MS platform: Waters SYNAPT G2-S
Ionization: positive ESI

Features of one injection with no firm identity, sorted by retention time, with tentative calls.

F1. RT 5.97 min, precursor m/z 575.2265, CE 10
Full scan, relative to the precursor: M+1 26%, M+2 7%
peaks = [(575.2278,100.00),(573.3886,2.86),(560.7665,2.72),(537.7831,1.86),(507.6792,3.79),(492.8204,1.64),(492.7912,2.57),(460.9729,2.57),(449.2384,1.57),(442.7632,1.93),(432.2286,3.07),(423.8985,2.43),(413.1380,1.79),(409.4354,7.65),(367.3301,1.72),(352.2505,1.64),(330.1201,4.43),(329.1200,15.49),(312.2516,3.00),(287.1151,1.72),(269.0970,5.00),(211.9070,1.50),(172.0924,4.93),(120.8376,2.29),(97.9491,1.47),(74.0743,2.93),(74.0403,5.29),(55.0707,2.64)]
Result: Tentative composition C24H40NaO14+.

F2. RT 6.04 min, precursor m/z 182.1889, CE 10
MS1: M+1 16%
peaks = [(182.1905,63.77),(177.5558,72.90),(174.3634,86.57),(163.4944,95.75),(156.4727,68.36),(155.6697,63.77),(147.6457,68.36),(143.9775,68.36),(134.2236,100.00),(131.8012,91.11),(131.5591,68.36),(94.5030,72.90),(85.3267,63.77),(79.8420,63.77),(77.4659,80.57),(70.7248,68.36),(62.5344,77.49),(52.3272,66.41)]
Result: Tentative composition C12H24N+. A better scan would help confirm this. Much of the strong signal is not assigned to this ion.

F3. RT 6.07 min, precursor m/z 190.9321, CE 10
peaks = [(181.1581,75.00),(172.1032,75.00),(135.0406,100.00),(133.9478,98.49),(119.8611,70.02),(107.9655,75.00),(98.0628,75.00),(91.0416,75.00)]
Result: Likely inorganic or metal-containing ion. A better scan would help confirm this.

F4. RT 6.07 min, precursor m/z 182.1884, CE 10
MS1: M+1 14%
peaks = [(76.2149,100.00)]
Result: Tentative composition C12H24N+. A better scan would help confirm this. Much of the strong signal is not assigned to this ion.

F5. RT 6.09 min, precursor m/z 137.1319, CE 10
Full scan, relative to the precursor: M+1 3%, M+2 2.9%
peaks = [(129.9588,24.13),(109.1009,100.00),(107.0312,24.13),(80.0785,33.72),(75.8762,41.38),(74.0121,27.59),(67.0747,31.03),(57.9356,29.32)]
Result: Precursor loses C2H4 to 109.1009. Formula: undetermined. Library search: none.

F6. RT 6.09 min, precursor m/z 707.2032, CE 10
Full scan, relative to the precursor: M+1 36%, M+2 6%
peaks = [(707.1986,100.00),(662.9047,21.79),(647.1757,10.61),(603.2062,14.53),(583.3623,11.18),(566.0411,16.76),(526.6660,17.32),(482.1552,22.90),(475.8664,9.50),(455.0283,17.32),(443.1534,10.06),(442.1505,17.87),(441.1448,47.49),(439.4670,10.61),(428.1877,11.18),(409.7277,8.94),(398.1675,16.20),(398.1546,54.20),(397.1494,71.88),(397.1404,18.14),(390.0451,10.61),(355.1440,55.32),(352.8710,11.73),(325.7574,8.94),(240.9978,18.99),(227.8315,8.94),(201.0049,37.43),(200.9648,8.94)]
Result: Ranked ion formulas (unconfirmed): C23H39N4O21+ (80% of fragment height). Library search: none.

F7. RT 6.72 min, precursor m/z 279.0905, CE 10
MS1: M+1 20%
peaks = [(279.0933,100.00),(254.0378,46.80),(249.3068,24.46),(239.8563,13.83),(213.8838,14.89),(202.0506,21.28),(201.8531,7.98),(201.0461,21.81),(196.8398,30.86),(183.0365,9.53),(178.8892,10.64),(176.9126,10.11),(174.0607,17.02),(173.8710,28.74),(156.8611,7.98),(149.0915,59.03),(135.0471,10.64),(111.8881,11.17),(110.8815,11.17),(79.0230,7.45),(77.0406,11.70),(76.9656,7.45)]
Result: Ion formula C18H16OP+; adduct and structure open. A better scan would help confirm this. Much of the strong signal is not assigned to this ion.

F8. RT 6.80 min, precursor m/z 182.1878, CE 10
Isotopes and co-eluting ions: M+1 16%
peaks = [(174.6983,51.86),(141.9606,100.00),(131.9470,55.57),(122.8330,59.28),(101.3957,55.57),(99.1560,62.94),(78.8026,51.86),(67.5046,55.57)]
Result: Tentative composition C12H24N+. A better scan would help confirm this. Much of the strong signal is not assigned to this ion.

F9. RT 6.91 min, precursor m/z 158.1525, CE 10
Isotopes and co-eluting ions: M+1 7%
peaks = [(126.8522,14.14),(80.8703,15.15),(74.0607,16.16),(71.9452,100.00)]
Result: Tentative composition C9H20NO+. Much of the strong signal is not assigned to this ion.

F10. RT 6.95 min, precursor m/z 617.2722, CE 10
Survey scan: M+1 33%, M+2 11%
peaks = [(617.2720,100.00,"precursor"),(612.3835,2.49),(565.2911,1.48),(529.4756,1.72),(520.9438,1.72),(463.6546,1.66),(462.5601,1.42),(449.2939,2.13),(440.7831,2.31),(431.6860,2.85),(411.8531,2.31),(375.1495,1.66,"C13H27O12+"),(372.1692,1.42),(371.1653,1.42,"C16H28NaO8+"),(359.1150,5.22,"C12H23O12+"),(353.1569,3.85),(315.9992,1.90),(303.0409,2.02),(291.2022,1.72),(289.1114,1.66),(288.1080,3.85),(287.1078,17.55,"C11H20NaO7+"),(281.2786,2.37),(255.0708,2.31,"C8H15O9+"),(237.8912,1.48),(81.9571,1.40),(64.9220,3.50),(50.9764,1.95)]
Result: Tentative composition C27H46NaO14+.
Structure candidates for C27H46O14 [M+Na]+, most likely first: CCC(C)C(=O)OC1C(O)C(OC2(CO)OC(CO)C(O)C2OC(=O)CC(C)C)OC(CO)C1OC(=O)CC(C)C 0.07; CC(C)CC(=O)OC1C(O)C(CO)OC(OC2(CO)OC(CO)C(OC(=O)CC(C)C)C2OC(=O)CC(C)C)C1O 0.07; none of these 0.86

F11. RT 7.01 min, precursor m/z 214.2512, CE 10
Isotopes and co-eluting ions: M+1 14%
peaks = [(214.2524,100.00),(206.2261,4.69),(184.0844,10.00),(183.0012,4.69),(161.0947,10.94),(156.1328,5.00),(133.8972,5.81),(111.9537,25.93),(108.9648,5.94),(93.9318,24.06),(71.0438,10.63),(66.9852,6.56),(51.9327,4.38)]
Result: Tentative composition C14H32N+.

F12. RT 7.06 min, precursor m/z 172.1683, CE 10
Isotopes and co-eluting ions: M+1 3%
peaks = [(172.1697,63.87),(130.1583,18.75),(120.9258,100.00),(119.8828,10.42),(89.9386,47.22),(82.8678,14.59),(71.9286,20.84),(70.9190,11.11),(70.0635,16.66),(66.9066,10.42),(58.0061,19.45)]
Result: Tentative composition C10H22NO+. Much of the strong signal is not assigned to this ion.

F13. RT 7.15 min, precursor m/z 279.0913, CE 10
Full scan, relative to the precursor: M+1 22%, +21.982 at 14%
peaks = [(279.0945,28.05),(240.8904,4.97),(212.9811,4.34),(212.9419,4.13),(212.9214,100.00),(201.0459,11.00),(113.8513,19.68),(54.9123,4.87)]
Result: Ion formula C18H16OP+; adduct and structure open. A better scan would help confirm this. Much of the strong signal is not assigned to this ion.

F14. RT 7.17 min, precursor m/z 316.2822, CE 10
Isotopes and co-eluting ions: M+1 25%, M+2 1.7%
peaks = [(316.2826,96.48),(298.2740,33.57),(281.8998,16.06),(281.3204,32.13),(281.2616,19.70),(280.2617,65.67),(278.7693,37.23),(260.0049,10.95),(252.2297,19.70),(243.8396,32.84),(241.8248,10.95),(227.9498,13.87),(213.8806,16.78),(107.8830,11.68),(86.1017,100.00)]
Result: Tentative composition C18H38NO3+. A better scan would help confirm this. Much of the strong signal is not assigned to this ion.

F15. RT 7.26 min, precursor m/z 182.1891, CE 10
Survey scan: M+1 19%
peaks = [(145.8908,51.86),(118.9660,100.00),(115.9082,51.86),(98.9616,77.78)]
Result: Tentative composition C12H24N+. Much of the strong signal is not assigned to this ion.

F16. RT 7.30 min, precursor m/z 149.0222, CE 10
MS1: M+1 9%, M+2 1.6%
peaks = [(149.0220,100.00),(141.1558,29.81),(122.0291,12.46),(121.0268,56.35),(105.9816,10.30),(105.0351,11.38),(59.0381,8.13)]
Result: Tentative composition C8H5O3+. A better scan would help confirm this.

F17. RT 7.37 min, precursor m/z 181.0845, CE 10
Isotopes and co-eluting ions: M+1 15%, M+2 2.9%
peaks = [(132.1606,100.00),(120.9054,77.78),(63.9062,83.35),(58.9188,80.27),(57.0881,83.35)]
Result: Tentative composition C10H13O3+. Much of the strong signal is not assigned to this ion.

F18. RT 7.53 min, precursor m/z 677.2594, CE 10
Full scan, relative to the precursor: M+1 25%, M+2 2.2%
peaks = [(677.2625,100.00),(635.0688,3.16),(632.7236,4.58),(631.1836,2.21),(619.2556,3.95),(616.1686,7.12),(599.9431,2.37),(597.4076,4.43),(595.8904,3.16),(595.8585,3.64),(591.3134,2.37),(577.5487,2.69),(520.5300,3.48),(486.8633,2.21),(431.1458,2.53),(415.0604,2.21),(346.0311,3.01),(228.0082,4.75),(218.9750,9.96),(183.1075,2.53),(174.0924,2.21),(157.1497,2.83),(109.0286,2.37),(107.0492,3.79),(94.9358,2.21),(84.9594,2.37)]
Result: Formula: undetermined. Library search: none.

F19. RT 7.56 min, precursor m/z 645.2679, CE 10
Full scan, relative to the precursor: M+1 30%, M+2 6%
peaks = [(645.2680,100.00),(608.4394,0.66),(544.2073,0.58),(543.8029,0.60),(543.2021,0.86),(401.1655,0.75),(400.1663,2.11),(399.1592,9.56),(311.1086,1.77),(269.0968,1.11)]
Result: Ranked ion formulas (unconfirmed): C28H46NaO15+ (86% of fragment height). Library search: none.
